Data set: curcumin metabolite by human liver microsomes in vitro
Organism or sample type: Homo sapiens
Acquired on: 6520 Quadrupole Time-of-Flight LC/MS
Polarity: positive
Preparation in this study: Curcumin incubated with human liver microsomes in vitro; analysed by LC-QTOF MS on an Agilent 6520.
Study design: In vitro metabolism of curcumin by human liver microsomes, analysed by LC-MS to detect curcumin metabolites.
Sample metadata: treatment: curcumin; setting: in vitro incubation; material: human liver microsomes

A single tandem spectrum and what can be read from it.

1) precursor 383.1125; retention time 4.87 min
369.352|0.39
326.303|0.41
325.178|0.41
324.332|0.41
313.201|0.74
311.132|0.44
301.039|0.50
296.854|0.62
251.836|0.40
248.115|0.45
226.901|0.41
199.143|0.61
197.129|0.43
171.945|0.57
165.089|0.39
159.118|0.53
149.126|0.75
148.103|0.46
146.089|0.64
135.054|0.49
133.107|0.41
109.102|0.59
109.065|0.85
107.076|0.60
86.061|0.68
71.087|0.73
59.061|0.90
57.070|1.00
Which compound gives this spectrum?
Best ion formula, uncertain: C21H19O7+. Some main peaks are unassigned, so the spectrum may be mixed.
